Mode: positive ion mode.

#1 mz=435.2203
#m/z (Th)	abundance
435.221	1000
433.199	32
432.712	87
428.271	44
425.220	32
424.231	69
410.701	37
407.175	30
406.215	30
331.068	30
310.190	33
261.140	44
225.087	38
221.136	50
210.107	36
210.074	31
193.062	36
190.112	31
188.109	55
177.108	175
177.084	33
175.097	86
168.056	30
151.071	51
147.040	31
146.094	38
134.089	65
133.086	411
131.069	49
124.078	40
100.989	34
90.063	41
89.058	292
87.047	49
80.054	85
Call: Best ion formula, uncertain: C18H36NaO10+. Another ion of the same compound would help confirm this. tR 3.3 min.

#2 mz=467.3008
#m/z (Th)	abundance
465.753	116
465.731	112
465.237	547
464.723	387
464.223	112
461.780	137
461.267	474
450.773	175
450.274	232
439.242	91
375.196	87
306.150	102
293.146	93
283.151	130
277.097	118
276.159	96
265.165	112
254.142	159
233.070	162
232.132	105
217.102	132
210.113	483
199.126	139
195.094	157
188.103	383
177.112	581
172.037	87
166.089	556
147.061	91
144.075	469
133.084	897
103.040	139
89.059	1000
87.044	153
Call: Best ion formula, uncertain: C26H43O7+. This scan alone may not settle the call. Some main peaks are unassigned, so the spectrum may be mixed. tR 3.4 min.

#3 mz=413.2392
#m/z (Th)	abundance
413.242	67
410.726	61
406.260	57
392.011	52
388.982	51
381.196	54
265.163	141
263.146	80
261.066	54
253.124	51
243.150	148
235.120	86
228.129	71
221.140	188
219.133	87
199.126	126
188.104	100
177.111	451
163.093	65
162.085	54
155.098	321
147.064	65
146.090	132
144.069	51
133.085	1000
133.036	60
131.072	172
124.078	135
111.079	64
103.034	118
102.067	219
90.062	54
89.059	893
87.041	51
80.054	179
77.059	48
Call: Likely magnesium adduct ion: MgC15H39N3O6S+. Estimated probability 0.61. tR 3.3 min.

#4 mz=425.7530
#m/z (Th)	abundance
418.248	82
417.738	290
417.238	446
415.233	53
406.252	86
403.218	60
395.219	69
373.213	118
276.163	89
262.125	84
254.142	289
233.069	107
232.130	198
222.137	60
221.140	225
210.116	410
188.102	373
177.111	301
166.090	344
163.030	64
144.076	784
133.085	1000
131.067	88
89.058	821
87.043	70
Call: Small ions: 144.076 C5H10N3O2+, 87.043 C4H7O2+. Formula: undetermined. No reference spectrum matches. tR 3.3 min.

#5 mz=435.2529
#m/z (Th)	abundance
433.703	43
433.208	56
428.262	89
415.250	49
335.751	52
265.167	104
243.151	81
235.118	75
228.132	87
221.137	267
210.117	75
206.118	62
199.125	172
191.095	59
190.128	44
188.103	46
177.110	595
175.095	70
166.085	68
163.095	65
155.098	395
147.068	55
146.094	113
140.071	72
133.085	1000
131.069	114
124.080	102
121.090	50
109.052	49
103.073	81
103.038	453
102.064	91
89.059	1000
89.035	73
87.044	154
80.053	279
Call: Small ions: 140.071 C7H10NO2+, 89.059 C4H9O2+, 87.044 C4H7O2+. Formula: undetermined. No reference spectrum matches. tR 3.3 min.

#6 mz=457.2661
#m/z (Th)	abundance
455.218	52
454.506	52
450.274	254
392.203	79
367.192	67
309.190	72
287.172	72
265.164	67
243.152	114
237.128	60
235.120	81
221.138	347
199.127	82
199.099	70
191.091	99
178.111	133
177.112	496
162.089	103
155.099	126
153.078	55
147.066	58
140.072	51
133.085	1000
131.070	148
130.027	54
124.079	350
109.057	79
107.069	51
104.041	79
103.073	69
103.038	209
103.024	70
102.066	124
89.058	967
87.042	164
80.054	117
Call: The ion is C20H41O11+. This scan alone may not settle the call. tR 3.4 min.

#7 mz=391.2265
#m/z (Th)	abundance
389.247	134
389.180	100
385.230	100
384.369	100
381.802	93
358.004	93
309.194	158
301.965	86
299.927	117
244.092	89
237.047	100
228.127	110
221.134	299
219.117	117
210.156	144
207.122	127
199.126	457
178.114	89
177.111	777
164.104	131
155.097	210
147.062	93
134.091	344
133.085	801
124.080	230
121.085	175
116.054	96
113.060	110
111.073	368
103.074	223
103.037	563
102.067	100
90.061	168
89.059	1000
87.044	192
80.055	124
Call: Likely magnesium adduct ion: MgC14H36N2O7Na+. Estimated probability 0.58. tR 3.3 min.

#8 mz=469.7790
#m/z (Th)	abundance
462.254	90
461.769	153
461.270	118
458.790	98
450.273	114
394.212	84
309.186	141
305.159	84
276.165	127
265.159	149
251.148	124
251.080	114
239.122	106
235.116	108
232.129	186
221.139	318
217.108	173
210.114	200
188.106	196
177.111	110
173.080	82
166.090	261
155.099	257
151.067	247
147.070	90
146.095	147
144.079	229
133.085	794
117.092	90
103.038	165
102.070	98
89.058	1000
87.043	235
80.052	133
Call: Small ions: 117.092 C6H13O2+, 103.038 C4H7O3+. Formula: undetermined. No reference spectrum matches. tR 3.4 min.

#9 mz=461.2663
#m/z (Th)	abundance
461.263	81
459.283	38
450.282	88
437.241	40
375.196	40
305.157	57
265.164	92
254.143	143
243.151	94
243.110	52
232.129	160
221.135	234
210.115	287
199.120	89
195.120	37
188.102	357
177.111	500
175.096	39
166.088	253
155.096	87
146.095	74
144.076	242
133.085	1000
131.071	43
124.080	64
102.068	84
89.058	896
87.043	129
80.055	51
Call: Small ions: 146.095 C10H12N+, 144.076 C5H10N3O2+, 87.043 C4H7O2+. Formula: undetermined. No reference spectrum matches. tR 3.4 min.

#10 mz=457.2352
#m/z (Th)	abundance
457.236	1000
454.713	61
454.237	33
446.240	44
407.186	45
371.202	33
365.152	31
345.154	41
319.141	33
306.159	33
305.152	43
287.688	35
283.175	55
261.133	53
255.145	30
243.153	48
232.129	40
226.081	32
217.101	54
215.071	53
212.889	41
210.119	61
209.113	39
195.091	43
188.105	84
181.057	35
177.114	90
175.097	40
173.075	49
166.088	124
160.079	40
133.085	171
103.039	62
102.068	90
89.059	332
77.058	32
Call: Small ions: 103.039 C4H7O3+, 89.059 C4H9O2+. Formula: undetermined. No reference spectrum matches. tR 3.3 min.

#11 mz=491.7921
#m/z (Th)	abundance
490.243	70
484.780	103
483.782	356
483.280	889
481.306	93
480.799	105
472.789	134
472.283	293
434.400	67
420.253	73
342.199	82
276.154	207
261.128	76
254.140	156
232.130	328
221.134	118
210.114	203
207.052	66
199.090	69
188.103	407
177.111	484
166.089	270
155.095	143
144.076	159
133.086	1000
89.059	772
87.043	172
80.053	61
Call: Small ions: 144.076 C5H10N3O2+, 133.086 C6H13O3+, 89.059 C4H9O2+, 87.043 C4H7O2+. Formula: undetermined. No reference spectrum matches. tR 3.4 min.

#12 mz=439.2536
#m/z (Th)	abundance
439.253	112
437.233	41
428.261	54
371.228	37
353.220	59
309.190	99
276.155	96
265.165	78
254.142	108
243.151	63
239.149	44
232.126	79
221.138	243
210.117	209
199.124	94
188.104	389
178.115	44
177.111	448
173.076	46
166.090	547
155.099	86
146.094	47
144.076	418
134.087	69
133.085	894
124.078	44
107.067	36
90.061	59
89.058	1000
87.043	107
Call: Best ion formula, uncertain: C20H39O10+. Another ion of the same compound would help confirm this. tR 3.3 min.

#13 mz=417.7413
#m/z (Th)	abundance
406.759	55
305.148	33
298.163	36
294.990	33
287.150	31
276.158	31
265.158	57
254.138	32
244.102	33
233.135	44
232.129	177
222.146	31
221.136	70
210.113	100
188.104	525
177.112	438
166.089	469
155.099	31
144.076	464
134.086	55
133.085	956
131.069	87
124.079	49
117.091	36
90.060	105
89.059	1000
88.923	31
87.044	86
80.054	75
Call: Small ions: 144.076 C5H10N3O2+, 89.059 C4H9O2+, 87.044 C4H7O2+. Formula: undetermined. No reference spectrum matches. tR 3.3 min.

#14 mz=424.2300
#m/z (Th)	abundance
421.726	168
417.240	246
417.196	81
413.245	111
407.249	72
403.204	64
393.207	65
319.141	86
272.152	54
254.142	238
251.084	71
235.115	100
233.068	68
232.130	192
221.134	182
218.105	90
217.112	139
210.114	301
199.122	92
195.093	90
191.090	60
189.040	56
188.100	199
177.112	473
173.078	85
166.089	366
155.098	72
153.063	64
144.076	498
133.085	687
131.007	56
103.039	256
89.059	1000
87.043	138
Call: Likely magnesium adduct ion: MgC16H37N4O5Cl+. Estimated probability 0.66. tR 3.3 min.

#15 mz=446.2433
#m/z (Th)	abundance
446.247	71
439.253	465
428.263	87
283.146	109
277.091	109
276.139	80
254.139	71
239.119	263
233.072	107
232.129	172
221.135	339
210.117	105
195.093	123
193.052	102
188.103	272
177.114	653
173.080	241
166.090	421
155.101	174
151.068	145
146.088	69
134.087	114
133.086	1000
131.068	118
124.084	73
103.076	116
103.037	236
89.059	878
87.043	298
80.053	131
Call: Small ions: 103.076 C5H11O2+, 89.059 C4H9O2+. Formula: undetermined. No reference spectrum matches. tR 3.3 min.

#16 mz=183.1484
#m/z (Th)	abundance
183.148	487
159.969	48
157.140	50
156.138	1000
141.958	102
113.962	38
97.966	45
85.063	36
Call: C10H19N2O+; most likely C10H18N2O as [M+H]+. No structure assigned. This scan alone may not settle the call. Estimated probability 0.91. tR 3.3 min.
Peak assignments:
- m/z 156.138 C9H18NO+
- m/z 183.148 precursor

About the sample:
Species: Homo sapiens
Instrument: maXis impact HD
Preparation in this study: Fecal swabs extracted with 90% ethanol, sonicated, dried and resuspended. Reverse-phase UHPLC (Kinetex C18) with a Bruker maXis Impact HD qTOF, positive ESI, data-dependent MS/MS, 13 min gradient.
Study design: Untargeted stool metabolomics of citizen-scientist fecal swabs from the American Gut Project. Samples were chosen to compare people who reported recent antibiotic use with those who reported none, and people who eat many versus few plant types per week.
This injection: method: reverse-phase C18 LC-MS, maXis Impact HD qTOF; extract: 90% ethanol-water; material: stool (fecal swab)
Project: American Gut Phase 1 - Metabolomics
Keywords: human, stool, fecal, metabolome
MassIVE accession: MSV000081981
